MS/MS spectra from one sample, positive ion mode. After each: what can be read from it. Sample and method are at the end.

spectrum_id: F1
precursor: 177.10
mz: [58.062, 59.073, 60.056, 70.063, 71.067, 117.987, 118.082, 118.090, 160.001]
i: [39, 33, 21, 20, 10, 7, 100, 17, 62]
Reads as inorganic or metal-containing ion. A better scan would help confirm this. Confidence 0.78. RT = 63 s

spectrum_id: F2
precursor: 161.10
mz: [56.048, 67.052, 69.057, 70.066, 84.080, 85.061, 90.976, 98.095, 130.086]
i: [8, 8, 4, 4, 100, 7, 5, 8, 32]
Reads as inorganic or metal-containing ion. A better scan would help confirm this. Confidence 0.78. RT = 61 s

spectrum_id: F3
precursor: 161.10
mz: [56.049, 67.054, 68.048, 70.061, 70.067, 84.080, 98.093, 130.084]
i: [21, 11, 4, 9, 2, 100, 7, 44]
Reads as inorganic or metal-containing ion. A better scan would help confirm this. Confidence 0.78. RT = 63 s

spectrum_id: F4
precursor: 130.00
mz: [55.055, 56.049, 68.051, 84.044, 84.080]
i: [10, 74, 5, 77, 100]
Reads as inorganic or metal-containing ion. A better scan would help confirm this. Confidence 0.78. RT = 61 s

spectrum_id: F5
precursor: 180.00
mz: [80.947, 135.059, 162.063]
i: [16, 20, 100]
Reads as inorganic or metal-containing ion. A better scan would help confirm this. Confidence 0.78. RT = 61 s

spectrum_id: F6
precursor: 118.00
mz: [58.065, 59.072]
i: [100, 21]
Reads as inorganic or metal-containing ion. A better scan would help confirm this. Confidence 0.78. RT = 63 s

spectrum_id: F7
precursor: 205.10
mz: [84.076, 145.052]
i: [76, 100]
Reads as inorganic or metal-containing ion. A better scan would help confirm this. Confidence 0.78. RT = 63 s

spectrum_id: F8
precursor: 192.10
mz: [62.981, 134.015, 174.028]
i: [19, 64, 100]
Reads as inorganic or metal-containing ion. A better scan would help confirm this. Confidence 0.78. RT = 63 s

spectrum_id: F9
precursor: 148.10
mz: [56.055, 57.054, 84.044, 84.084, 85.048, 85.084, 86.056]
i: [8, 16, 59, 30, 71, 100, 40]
Reads as inorganic or metal-containing ion. A better scan would help confirm this. Confidence 0.77. RT = 63 s

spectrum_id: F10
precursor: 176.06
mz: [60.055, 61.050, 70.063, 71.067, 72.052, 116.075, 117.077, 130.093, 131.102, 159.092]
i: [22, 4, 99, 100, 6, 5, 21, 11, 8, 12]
Reads as inorganic or metal-containing ion. A better scan would help confirm this. Confidence 0.78. RT = 62 s

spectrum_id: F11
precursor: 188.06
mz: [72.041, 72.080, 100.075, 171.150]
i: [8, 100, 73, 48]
Reads as inorganic or metal-containing ion. A better scan would help confirm this. Confidence 0.78. RT = 62 s

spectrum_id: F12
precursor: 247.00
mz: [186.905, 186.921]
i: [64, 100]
Reads as inorganic or metal-containing ion. A better scan would help confirm this. Confidence 0.78. RT = 62 s

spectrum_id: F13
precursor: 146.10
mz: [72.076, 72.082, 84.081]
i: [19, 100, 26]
Reads as inorganic or metal-containing ion. A better scan would help confirm this. Confidence 0.78. RT = 61 s

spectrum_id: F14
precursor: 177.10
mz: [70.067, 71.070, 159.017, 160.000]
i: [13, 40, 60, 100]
Reads as inorganic or metal-containing ion. A better scan would help confirm this. Confidence 0.78. RT = 61 s

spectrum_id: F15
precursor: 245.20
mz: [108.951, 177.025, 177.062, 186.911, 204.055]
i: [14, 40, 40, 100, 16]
Reads as inorganic or metal-containing ion. A better scan would help confirm this. Confidence 0.78. RT = 62 s

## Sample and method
Organism: Mus musculus
Instrument: ABI Sciex 5600 TripleTOF
Material: serum
Genotype: wild type
Treatment: untreated control
This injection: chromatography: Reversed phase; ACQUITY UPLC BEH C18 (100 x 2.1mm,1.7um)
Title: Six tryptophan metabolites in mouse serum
